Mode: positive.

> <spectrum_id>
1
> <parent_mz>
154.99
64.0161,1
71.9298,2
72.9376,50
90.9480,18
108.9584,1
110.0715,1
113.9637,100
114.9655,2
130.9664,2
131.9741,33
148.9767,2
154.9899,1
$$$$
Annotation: Likely inorganic or metal-containing ion. Retention time: 3.5 min.

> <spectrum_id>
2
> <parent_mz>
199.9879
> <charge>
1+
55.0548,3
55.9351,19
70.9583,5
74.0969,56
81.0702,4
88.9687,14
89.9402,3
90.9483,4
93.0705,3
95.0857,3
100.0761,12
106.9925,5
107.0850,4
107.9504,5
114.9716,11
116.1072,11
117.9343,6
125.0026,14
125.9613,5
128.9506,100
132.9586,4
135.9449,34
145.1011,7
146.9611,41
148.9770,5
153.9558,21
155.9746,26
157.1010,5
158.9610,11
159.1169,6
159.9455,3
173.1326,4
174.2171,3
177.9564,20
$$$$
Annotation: Reads as iron adduct ion (FeC5H8N2O3+). Retention time: 3.5 min.

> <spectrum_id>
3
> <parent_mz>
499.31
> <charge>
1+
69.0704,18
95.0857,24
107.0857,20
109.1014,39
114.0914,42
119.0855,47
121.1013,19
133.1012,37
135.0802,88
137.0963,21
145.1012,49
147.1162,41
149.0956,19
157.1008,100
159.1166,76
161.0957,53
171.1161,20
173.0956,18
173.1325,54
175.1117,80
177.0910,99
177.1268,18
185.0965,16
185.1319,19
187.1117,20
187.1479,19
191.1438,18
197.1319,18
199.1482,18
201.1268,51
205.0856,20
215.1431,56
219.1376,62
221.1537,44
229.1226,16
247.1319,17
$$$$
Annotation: Fragments with one fitting formula: 173.1325 C13H17+, 159.1166 C12H15+, 157.1008 C12H13+, 145.1012 C11H13+, 137.0963 C9H13O+, 119.0855 C9H11+, 114.0914 C6H12NO+, 109.1014 C8H13+, 107.0857 C8H11+, 95.0857 C7H11+, 69.0704 C5H9+. Retention time: 3.5 min.

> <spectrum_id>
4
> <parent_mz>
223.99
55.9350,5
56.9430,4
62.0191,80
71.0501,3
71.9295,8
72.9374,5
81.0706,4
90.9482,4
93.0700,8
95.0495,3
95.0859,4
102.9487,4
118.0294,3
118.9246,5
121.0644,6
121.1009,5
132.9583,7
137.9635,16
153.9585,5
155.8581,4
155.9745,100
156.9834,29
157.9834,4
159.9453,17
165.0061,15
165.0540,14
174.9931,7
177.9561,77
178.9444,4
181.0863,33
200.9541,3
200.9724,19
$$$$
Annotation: Likely inorganic or metal-containing ion. Retention time: 3.5 min.

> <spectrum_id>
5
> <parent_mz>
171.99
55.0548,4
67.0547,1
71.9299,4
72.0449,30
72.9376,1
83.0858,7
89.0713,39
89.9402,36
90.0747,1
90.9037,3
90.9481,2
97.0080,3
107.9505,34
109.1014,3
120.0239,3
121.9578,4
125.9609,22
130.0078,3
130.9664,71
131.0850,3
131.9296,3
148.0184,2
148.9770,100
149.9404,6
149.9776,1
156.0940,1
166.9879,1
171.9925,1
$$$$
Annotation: Likely inorganic or metal-containing ion. Retention time: 3.6 min.

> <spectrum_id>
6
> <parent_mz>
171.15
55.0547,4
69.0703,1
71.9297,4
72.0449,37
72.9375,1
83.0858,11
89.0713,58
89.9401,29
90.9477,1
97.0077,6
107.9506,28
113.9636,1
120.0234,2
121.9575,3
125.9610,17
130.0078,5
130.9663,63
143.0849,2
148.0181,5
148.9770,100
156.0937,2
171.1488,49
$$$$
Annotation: Fragments with one fitting formula: 89.0713 C3H9N2O+, 83.0858 C6H11+, 72.0449 C3H6NO+. Retention time: 3.5 min.

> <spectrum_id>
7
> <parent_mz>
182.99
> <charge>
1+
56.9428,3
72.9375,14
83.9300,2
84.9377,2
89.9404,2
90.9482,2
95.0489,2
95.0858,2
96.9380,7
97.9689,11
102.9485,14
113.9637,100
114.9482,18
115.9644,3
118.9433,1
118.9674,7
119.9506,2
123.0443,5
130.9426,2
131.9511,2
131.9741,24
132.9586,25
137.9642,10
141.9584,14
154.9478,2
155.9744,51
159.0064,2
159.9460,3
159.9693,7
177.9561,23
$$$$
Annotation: Likely inorganic or metal-containing ion. Retention time: 3.5 min.

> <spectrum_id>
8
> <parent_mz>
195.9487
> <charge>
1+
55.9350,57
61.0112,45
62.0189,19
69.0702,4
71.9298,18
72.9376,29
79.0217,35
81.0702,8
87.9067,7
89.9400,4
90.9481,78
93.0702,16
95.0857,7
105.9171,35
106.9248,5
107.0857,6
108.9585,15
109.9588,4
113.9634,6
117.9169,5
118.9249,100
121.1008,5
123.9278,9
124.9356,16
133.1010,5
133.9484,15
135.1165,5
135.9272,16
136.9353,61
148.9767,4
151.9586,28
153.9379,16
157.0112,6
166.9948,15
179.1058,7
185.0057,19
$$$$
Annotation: Likely inorganic or metal-containing ion. Retention time: 3.5 min.

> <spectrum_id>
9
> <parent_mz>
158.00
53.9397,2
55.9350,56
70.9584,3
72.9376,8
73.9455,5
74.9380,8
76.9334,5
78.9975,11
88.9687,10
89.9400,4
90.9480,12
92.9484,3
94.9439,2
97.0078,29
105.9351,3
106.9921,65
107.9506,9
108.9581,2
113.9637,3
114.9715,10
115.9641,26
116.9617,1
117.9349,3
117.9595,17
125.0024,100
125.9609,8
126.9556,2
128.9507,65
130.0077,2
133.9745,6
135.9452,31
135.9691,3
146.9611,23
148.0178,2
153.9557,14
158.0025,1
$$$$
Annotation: Likely inorganic or metal-containing ion. Retention time: 3.5 min.

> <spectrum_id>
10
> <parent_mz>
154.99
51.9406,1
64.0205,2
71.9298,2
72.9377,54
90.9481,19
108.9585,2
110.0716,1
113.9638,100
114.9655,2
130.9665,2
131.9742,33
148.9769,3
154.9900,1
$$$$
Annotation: Likely inorganic or metal-containing ion. Retention time: 3.5 min.

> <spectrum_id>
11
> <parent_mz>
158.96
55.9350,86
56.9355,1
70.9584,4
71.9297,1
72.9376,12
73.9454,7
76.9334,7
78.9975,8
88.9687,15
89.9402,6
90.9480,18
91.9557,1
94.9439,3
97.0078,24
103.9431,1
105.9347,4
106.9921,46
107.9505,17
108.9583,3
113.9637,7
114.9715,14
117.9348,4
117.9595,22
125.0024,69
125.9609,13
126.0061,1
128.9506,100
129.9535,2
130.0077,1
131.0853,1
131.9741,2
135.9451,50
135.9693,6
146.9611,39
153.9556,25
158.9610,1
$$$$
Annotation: Likely inorganic or metal-containing ion. Retention time: 3.5 min.

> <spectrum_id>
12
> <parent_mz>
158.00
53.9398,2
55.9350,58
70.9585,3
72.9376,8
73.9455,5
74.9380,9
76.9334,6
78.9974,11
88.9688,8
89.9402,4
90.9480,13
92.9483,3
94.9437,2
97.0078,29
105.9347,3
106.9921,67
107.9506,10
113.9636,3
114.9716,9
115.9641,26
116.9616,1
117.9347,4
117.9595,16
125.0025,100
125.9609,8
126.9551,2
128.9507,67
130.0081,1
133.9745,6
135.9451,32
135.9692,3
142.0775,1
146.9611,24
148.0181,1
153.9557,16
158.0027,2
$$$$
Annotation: Likely inorganic or metal-containing ion. Retention time: 3.6 min.

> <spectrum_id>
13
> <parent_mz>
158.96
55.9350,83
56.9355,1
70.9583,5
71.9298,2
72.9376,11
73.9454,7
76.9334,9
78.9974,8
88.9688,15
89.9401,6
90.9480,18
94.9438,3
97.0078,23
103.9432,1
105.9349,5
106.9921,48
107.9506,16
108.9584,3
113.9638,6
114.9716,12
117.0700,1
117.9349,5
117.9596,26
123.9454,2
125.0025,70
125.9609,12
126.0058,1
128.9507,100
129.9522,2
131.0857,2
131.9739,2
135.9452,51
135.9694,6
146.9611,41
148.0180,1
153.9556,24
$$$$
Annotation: Likely inorganic or metal-containing ion. Retention time: 3.6 min.

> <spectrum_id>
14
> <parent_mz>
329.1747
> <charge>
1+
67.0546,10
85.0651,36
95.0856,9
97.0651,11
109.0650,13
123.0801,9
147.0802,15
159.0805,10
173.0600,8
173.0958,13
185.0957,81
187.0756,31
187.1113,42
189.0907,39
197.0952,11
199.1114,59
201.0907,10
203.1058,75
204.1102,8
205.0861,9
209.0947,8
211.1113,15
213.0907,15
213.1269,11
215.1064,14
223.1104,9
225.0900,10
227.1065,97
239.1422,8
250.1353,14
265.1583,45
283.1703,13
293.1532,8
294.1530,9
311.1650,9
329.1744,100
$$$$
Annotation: Fragments with one fitting formula: 109.0650 C7H9O+, 97.0651 C6H9O+, 95.0856 C7H11+, 85.0651 C5H9O+, 67.0546 C5H7+. Retention time: 3.5 min.

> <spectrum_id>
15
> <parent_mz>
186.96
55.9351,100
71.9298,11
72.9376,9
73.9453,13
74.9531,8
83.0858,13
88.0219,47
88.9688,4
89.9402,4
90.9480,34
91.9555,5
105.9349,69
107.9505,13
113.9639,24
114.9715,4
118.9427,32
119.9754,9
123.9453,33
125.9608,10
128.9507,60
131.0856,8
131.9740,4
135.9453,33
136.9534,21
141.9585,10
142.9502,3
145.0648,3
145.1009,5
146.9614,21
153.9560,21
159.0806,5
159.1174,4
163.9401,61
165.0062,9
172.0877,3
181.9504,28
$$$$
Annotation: Likely inorganic or metal-containing ion. Retention time: 3.5 min.

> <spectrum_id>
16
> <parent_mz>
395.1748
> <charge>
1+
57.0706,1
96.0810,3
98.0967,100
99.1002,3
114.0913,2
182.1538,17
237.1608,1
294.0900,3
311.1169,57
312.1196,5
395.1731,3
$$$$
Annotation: Fragments with one fitting formula: 98.0967 C6H12N+. Retention time: 3.5 min.

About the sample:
Species: Euphorbiaceae
MS platform: Q-Exactive Plus
Preparation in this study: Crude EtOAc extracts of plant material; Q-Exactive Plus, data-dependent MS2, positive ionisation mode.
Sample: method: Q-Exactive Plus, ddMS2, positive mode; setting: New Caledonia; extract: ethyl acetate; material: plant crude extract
Data set: New Caledonian Euphorbiaceae part1
